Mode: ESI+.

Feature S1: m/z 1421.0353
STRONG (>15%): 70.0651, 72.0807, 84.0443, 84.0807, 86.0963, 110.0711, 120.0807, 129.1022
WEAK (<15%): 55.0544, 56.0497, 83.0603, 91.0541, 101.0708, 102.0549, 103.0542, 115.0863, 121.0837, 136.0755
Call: Fragments with one fitting formula: 136.0755 C8H10NO+, 129.1022 C6H13N2O+, 120.0807 C8H10N+, 115.0863 C5H11N2O+, 110.0711 C5H8N3+, 103.0542 C8H7+, 102.0549 C4H8NO2+, 101.0708 C4H9N2O+, 91.0541 C7H7+, 86.0963 C5H12N+, 84.0807 C5H10N+, 84.0443 C4H6NO+, 83.0603 C4H7N2+, 72.0807 C4H10N+, 70.0651 C4H8N+, 56.0497 C3H6N+, 55.0544 C4H7+. Often a marker: 120.0807 (phenylalanine immonium), 110.0711 (histidine immonium), 86.0963 (leucine or isoleucine immonium); isomers are possible. RT = 4.9 min

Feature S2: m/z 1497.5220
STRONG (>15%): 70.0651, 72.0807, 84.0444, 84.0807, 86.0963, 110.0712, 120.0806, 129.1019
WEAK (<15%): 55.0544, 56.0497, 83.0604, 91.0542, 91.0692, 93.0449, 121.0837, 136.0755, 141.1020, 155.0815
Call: Fragments with one fitting formula: 155.0815 C7H11N2O2+, 141.1020 C7H13N2O+, 136.0755 C8H10NO+, 129.1019 C6H13N2O+, 120.0806 C8H10N+, 110.0712 C5H8N3+, 93.0449 C5H5N2+, 91.0542 C7H7+, 86.0963 C5H12N+, 84.0807 C5H10N+, 84.0444 C4H6NO+, 83.0604 C4H7N2+, 72.0807 C4H10N+, 70.0651 C4H8N+, 56.0497 C3H6N+, 55.0544 C4H7+. Often a marker: 120.0806 (phenylalanine immonium), 110.0712 (histidine immonium), 86.0963 (leucine or isoleucine immonium); isomers are possible. RT = 5.0 min

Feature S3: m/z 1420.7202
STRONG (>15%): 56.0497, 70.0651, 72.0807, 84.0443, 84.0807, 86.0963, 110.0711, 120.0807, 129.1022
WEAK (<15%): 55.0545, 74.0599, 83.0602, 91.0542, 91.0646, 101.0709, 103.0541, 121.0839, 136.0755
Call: Tentative composition C65H103KN15O18+. RT = 5.0 min.
Peaks: 136.0755 C8H10NO+; 129.1022 C6H13N2O+; 120.0807 C8H10N+; 110.0711 C5H8N3+; 103.0541 C8H7+; 101.0709 C4H9N2O+; 91.0542 C7H7+; 86.0963 C5H12N+; 84.0807 C5H10N+; 84.0443 C4H6NO+; 83.0602 C4H7N2+; 74.0599 C3H8NO+; 72.0807 C4H10N+; 70.0651 C4H8N+; 56.0497 C3H6N+; 55.0545 C4H7+

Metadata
Sample origin: Mus musculus
MS platform: Q Exactive
Preparation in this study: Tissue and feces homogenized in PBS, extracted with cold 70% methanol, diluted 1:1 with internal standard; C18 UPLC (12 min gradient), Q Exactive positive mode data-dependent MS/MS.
Run details: genotype: wild type; extract: 70% methanol; material: cecum
Title: BAAT knockout mouse metabolome
